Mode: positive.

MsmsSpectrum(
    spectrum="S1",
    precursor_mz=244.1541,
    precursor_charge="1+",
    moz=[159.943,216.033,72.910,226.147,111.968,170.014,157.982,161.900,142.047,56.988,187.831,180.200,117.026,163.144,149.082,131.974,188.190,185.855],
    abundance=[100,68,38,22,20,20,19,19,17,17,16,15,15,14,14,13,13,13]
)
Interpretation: Ion formula probably C12H22NO4+. Some main peaks are unassigned, so the spectrum may be mixed. Eluted at 2171 s.

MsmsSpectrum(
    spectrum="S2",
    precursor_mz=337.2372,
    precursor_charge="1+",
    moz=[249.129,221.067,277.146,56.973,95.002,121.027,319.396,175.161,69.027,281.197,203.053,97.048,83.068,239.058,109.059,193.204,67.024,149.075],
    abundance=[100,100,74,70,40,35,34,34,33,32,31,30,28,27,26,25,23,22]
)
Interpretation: Ion formula probably C20H33O4+. Some main peaks are unassigned, so the spectrum may be mixed. Eluted at 2172 s.

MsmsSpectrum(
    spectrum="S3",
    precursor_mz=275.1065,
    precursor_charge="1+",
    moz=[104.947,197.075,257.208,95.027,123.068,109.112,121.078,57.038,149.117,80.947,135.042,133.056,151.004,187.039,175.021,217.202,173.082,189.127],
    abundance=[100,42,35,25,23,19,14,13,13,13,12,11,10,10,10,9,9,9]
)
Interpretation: No confident match or formula. Eluted at 2172 s.

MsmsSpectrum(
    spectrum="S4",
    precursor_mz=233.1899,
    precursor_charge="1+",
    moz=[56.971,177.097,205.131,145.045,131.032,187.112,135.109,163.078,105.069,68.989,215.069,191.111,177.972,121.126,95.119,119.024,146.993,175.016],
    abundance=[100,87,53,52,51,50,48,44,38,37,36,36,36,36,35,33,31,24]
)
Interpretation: Unassigned. Eluted at 2172 s.

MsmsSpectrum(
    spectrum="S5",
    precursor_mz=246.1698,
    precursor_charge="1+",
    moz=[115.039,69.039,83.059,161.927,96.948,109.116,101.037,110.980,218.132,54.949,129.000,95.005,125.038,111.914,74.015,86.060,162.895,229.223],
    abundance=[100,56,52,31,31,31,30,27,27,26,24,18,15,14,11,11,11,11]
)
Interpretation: Ion formula probably C12H24NO4+. Eluted at 2172 s.

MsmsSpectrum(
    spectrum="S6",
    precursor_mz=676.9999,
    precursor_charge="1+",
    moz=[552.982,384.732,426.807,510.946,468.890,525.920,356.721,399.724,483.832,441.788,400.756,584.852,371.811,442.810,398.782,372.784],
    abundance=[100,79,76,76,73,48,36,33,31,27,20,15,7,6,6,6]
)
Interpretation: Likely inorganic or metal-containing ion. Eluted at 2172 s.

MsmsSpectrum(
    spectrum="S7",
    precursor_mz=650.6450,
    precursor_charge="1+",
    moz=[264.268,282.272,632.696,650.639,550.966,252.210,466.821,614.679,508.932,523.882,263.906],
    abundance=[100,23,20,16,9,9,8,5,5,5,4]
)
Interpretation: Likely the lipid Cer 42:1;O2 (C42H83NO3, [M+H]+). Eluted at 2172 s.
Annotated peaks: 650.639 = C42H84NO3+ (precursor); 264.268 = C18H34N+

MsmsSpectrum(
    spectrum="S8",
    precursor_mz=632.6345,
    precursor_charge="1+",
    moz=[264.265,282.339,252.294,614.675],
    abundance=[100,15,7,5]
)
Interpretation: Ion formula probably C42H82NO2+. Some main peaks are unassigned, so the spectrum may be mixed. Eluted at 2172 s.

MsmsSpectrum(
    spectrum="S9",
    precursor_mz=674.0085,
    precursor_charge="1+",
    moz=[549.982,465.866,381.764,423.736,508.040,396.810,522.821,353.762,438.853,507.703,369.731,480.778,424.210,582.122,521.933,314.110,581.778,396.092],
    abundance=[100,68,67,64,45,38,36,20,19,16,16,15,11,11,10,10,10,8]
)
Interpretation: Likely inorganic or metal-containing ion. Eluted at 2172 s.

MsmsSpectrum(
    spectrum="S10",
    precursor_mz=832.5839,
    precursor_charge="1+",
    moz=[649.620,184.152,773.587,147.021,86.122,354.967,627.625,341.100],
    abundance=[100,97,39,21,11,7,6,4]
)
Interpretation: Ion formula probably C46H84NNaO8P+. A better scan would help confirm this. Eluted at 2172 s.

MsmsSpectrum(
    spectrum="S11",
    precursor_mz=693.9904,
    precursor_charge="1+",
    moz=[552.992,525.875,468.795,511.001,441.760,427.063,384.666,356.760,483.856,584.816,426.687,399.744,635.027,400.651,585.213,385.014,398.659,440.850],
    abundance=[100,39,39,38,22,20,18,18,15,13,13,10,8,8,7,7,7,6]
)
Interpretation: Likely inorganic or metal-containing ion. Eluted at 2173 s.

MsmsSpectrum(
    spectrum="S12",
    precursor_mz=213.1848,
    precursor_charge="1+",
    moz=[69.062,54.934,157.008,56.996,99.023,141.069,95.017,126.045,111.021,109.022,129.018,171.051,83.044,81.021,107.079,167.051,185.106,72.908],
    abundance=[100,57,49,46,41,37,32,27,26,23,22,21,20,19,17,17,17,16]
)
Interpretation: Ion formula probably C13H25O2+. Some main peaks are unassigned, so the spectrum may be mixed. Eluted at 2173 s.

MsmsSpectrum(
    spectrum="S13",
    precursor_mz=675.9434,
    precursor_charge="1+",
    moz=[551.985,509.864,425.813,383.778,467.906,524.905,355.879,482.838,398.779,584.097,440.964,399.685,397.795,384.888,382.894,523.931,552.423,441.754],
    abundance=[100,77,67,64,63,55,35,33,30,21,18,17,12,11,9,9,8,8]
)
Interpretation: Likely inorganic or metal-containing ion. Eluted at 2173 s.

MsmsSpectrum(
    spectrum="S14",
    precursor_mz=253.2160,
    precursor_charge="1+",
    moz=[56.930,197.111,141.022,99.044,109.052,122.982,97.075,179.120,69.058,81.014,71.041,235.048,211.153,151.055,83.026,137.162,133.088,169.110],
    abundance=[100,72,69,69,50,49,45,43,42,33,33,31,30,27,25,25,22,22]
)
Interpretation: Unknown. Eluted at 2173 s.

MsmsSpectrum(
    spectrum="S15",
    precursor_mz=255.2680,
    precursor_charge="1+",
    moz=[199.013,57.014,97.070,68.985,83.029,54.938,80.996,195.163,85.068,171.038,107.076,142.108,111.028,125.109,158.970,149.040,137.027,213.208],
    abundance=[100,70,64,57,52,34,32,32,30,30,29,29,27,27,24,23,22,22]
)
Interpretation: Unassigned. Eluted at 2173 s.

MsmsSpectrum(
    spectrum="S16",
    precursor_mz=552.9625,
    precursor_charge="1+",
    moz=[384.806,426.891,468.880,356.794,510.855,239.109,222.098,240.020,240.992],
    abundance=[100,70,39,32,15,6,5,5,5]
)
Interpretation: Likely inorganic or metal-containing ion. A better scan would help confirm this. Eluted at 2173 s.

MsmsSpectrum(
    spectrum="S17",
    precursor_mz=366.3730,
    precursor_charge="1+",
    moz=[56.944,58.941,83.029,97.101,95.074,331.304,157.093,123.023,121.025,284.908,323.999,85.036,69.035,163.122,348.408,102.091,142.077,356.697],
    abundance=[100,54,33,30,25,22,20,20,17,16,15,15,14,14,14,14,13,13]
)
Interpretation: Not annotated. Eluted at 2173 s.

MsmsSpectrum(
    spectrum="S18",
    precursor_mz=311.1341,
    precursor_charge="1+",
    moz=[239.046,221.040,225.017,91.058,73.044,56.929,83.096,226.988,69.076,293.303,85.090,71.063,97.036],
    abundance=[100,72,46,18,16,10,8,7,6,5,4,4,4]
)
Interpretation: Likely siloxane background ion. A better scan would help confirm this. Eluted at 2173 s.

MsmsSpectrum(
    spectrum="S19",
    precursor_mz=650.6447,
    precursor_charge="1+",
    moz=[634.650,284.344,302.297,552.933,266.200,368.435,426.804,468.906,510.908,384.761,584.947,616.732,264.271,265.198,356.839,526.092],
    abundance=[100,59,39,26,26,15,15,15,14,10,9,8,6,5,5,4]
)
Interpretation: Ion formula probably C42H84NO3+. Some main peaks are unassigned, so the spectrum may be mixed. Eluted at 2174 s.

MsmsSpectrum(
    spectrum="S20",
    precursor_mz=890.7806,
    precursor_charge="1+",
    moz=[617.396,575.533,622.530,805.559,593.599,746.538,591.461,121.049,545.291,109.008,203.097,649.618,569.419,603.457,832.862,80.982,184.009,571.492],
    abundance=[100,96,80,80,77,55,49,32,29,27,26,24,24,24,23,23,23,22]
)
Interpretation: Unknown. Eluted at 2174 s.

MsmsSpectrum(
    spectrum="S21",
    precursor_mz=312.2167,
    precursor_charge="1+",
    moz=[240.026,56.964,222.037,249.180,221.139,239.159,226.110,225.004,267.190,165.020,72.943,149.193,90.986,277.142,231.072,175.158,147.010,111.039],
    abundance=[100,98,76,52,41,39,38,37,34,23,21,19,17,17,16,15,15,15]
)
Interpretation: Ion formula probably C17H30NO4+. Some main peaks are unassigned, so the spectrum may be mixed. Eluted at 2175 s.

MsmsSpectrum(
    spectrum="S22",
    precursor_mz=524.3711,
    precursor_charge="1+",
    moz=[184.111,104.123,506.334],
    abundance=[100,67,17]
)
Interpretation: Ion formula probably C26H55NO7P+. Likely class: Glycerophospholipids. Eluted at 2175 s.
Annotated peaks: 184.111 = C13H14N+

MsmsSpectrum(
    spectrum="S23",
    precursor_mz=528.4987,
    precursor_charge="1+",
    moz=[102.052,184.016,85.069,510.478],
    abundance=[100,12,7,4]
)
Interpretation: Ion formula probably C32H66NO4+. Some main peaks are unassigned, so the spectrum may be mixed. Eluted at 2175 s.

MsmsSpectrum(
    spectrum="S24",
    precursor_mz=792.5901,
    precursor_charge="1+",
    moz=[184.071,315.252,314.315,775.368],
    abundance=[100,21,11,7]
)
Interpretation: Ion formula probably C46H83NO7P+. Eluted at 2175 s.

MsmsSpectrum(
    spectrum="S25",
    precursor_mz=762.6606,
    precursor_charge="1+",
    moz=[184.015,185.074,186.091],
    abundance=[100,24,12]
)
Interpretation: Ion formula probably C47H88NO6+. Eluted at 2175 s.

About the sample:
Species: Homo sapiens
Mass spectrometer: Orbitrap Eclipse
Study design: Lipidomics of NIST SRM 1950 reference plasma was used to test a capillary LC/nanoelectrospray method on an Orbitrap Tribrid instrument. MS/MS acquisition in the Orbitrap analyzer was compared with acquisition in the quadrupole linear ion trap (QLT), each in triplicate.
Method: MS/MS in quadrupole linear ion trap
Material: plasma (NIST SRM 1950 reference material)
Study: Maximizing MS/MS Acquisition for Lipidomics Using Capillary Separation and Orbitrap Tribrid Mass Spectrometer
Tags: lipidomics, nanoLC, tribrid instrument
MassIVE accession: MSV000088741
